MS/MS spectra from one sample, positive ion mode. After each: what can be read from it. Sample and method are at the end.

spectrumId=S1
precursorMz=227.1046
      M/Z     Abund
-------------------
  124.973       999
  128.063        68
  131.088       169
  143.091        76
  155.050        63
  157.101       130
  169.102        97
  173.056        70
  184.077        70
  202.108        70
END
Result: Ion formula probably C13H16NaO2+. This ion alone may not settle the call. Much of the strong signal is not assigned to this ion. Elutes at 416 s. Collision energy 15.

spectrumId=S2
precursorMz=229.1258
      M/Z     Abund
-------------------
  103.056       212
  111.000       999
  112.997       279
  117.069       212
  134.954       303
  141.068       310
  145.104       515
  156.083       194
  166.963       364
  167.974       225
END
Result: Not annotated. Elutes at 413 s. Collision energy 15.

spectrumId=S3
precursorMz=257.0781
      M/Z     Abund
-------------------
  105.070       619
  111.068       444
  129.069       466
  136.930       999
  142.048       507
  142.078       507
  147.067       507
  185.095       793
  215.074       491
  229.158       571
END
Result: Fragments with one fitting formula: 105.070 C8H9+. Elutes at 283 s. Collision energy 15.

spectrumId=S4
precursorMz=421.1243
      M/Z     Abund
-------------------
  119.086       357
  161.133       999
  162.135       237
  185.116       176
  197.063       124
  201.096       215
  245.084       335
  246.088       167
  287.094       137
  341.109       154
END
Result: Tentative formulas, best first: C16H25N2O9S+ (score 0.14, explains 100%). Fragments with one fitting formula: 161.133 C12H17+, 119.086 C9H11+. Elutes at 430 s. Collision energy 15.

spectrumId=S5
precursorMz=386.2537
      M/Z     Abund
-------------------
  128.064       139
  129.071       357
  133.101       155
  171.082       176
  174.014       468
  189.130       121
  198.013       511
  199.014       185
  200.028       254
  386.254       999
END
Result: Fragments with one fitting formula: 133.101 C10H13+, 129.071 C10H9+. Elutes at 375 s. Collision energy 15.

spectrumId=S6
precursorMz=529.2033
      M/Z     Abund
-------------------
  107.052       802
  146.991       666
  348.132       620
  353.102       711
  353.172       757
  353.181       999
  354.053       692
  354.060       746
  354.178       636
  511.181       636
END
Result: Ion formula probably C26H34NaO10+. This scan alone may not settle the call. Elutes at 327 s. Collision energy 15.

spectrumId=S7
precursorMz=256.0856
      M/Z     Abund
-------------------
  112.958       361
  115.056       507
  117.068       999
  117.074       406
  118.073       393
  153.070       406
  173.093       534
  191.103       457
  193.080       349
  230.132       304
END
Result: Unassigned. Elutes at 268 s. Collision energy 15.

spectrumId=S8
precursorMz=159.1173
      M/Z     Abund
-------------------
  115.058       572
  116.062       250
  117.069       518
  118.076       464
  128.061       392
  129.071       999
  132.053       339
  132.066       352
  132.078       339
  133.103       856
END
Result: Ion formula probably C12H15+. Much of the strong signal is not assigned to this ion. Elutes at 418 s. Collision energy 15.

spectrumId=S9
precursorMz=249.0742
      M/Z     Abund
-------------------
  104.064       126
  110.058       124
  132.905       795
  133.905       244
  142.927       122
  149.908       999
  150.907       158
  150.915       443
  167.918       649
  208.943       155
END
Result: Not annotated. Elutes at 293 s. Collision energy 15.

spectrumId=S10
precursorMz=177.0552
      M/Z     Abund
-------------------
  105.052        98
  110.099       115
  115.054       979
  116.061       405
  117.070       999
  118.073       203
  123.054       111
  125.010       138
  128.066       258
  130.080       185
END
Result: Ion formula probably C10H9O3+. The spectrum may be mixed. Elutes at 299 s. Collision energy 15.

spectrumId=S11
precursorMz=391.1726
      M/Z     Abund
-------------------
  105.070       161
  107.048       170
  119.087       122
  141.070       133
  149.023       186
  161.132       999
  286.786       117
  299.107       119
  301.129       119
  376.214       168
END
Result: Fragments with one fitting formula: 141.070 C11H9+, 105.070 C8H9+. Elutes at 428 s. Collision energy 15.

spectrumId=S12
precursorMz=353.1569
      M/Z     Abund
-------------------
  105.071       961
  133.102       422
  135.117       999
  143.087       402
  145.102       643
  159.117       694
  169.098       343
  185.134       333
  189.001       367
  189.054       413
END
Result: Fragments with one fitting formula: 145.102 C11H13+, 135.117 C10H15+, 105.071 C8H9+. The spectrum may be mixed. Elutes at 401 s. Collision energy 15.

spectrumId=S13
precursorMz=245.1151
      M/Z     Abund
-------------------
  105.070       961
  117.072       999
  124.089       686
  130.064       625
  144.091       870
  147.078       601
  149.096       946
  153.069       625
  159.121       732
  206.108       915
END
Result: Fragments with one fitting formula: 105.070 C8H9+. Elutes at 348 s. Collision energy 15.

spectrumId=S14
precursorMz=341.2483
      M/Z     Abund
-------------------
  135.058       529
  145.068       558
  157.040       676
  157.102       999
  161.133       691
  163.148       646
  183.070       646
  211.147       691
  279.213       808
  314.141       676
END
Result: Ion formula probably C23H33O2+. Much of the strong signal is not assigned to this ion. Elutes at 426 s. Collision energy 15.

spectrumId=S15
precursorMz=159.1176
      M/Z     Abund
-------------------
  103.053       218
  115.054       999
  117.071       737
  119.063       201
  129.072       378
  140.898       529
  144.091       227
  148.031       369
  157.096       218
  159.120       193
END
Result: Composition C12H15+; not identified further. This scan alone may not settle the call. Much of the strong signal is not assigned to this ion. Elutes at 324 s. Collision energy 15.

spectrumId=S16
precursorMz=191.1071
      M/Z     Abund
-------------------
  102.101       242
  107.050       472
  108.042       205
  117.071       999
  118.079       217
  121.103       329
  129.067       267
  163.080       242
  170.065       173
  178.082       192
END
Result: Tentative formulas, best first: C12H15O2+ (score 0.87, explains 49%). Fragments with one fitting formula: 121.103 C9H13+, 117.071 C9H9+. The spectrum may be mixed. Elutes at 305 s. Collision energy 15.

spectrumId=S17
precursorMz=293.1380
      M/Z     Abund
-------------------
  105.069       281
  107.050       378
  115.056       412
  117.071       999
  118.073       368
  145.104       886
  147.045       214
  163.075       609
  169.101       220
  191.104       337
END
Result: Ion formula probably C16H21O5+. Elutes at 359 s. Collision energy 15.

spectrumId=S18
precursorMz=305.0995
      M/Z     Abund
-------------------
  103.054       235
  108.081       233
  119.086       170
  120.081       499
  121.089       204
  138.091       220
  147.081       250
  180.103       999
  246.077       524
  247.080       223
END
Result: Fragments with one fitting formula: 120.081 C8H10N+, 108.081 C7H10N+, 103.054 C8H7+. Elutes at 358 s. Collision energy 15.

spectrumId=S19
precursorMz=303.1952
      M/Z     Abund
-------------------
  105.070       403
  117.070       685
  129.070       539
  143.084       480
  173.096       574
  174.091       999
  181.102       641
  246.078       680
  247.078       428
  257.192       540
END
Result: Ion formula probably C19H27O3+. Much of the strong signal is not assigned to this ion. Elutes at 356 s. Collision energy 15.

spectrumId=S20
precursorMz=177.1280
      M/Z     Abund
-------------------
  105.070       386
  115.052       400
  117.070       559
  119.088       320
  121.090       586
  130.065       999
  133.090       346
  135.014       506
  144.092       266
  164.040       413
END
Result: Ion formula probably C12H17O+. Much of the strong signal is not assigned to this ion. Elutes at 267 s. Collision energy 15.

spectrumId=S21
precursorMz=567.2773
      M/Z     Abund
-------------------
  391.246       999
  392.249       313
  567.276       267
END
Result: Tentative formulas, best first: C31H40FN4O3S+ (score 0.10, explains 86%). Neutral losses: C6H8O6 to 391.246. Elutes at 318 s. Collision energy 15.

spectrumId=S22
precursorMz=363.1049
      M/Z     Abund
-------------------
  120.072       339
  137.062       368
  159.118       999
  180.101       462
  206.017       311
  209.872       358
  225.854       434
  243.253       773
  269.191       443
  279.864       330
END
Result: No annotation. Elutes at 318 s. Collision energy 15.

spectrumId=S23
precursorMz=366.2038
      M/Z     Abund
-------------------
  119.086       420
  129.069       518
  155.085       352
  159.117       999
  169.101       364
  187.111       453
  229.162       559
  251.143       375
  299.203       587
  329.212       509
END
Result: Fragments with one fitting formula: 169.101 C13H13+, 159.117 C12H15+, 119.086 C9H11+. Elutes at 368 s. Collision energy 15.

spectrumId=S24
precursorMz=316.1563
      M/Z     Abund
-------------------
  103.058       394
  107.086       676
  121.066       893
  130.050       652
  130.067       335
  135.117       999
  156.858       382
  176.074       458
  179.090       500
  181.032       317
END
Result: Ion formula probably C18H22NO4+. This scan alone may not settle the call. Much of the strong signal is not assigned to this ion. Elutes at 285 s. Collision energy 15.

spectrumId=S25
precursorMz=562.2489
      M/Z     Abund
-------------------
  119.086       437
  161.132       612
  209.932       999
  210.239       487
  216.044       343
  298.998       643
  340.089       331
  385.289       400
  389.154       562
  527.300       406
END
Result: Composition C25H40NO13+; not identified further. This scan alone may not settle the call. Elutes at 400 s. Collision energy 15.

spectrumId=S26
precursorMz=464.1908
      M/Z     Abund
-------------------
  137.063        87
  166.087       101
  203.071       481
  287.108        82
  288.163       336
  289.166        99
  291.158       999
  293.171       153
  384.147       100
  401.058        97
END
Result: Ion C23H30NO9+, likely [M+H]+ of C23H29NO9; structure open. Class: Organooxygen compounds. This scan alone may not settle the call. Elutes at 355 s. Collision energy 15.
Structure candidates for C23H29NO9 [M+H]+, most likely first: COc1cc(C=CC=CC(=O)N2CCCCC2)ccc1OC1OC(C(=O)O)C(O)C(O)C1O (in silico) 19%; COc1ccc(C=CC=CC(=O)N2CCCCC2)cc1OC1OC(C(=O)O)C(O)C(O)C1O (in silico) 3%; other 78%

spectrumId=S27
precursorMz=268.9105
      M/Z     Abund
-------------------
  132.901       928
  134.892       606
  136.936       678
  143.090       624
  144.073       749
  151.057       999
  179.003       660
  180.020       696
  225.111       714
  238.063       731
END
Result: Not annotated. Elutes at 313 s. Collision energy 15.

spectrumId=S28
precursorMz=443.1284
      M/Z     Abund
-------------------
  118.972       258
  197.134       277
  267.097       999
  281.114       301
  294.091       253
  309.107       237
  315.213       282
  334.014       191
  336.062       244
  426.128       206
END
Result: Neutral losses: C6H8O6 to 267.097. Elutes at 335 s. Collision energy 15.

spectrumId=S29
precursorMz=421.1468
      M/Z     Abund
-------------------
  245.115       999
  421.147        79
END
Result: Composition C19H26NaO9+; not identified further. This scan alone may not settle the call. Elutes at 302 s. Collision energy 15.

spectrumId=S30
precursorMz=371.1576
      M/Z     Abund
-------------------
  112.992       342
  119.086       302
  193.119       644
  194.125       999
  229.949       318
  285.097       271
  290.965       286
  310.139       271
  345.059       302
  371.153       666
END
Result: Fragments with one fitting formula: 119.086 C9H11+. Elutes at 275 s. Collision energy 15.

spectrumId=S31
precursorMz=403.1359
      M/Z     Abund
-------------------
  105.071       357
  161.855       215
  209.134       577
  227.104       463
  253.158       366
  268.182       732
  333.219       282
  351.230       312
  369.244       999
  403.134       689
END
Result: Neutral losses: C6H8O6 to 227.104. Fragments with one fitting formula: 105.071 C8H9+. Elutes at 416 s. Collision energy 15.

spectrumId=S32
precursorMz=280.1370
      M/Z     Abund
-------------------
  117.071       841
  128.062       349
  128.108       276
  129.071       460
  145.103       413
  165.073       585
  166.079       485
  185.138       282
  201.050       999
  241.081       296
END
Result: Ion formula probably C15H22NO2S+. Elutes at 367 s. Collision energy 15.

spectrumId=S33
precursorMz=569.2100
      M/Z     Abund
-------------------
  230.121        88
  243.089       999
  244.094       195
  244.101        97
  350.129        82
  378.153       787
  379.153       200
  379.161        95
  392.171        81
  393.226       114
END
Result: Ion formula probably C25H36NaO13+. The selected precursor is its M+2 isotope peak. Elutes at 400 s. Collision energy 15.

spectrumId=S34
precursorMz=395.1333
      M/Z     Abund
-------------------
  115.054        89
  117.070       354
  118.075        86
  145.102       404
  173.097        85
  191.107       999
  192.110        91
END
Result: Ion formula probably C19H23O9+. Elutes at 279 s. Collision energy 15.

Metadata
Instrument: Waters SYNAPT G2-S
